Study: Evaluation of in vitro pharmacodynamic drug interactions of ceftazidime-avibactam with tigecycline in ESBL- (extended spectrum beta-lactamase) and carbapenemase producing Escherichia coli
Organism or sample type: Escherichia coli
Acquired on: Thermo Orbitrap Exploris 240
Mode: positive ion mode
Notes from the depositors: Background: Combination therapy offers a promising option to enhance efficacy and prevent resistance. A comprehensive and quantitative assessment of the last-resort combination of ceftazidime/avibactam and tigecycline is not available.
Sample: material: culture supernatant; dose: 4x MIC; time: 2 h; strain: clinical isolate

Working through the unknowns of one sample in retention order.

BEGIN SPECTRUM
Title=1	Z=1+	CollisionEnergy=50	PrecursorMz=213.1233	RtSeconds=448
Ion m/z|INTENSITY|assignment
70.0651|1000|C4H8N+
116.0706|109|C5H10NO2+ (C5H7NO lost)
213.1236|63|C10H17N2O3+ (precursor)
END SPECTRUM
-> [M+H]+ of C10H16N2O3; a weak lead is Pro-Pro, O=C(O)C1CCCN1C(=O)C1CCCN1 or something close to it. Confidence 0.60.
Candidates for C10H16N2O3 [M+H]+, with the chance of each: Pro-Pro, O=C(O)C1CCCN1C(=O)C1CCCN1 60%; other 40%

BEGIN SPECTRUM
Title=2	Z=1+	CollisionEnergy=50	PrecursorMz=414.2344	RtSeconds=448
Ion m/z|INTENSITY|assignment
70.0651|1000|C4H8N+
72.0807|246|C4H10N+
77.8796|26|
84.0808|40|C5H10N+
127.0866|355|C6H11N2O+
143.1180|129|C7H15N2O+
155.0817|238|C7H11N2O2+
167.0831|31|
171.1132|26|
187.1081|269|C8H15N2O3+
225.0635|25|
244.1287|172|C10H18N3O4+
249.7811|42|
END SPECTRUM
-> [M+H]+ of C18H31N5O6; a weak lead is CC(N)C(=O)NC(C(=O)NCC(=O)N1CCCC1C(=O)NC(C)C(=O)O)C(C)C or something close to it. Confidence 0.51.
Candidates for C18H31N5O6 [M+H]+, with the chance of each: CC(N)C(=O)NC(C(=O)NCC(=O)N1CCCC1C(=O)NC(C)C(=O)O)C(C)C 39%; CC(NC(=O)C1CCCN1C(=O)CNC(=O)C(C)NC(=O)C(N)C(C)C)C(=O)O (in silico) 3%; other 58%

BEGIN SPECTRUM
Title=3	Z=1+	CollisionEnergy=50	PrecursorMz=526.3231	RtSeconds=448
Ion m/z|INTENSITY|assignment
70.0650|1000|C4H8N+
217.1188|85|C9H17N2O4+
229.1554|123|C11H21N2O3+
431.5298|63|
END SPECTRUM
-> C25H44N5O7+; most likely C25H43N5O7 as [M+H]+. No structure assigned. A better scan would help confirm this. Confidence 0.93.
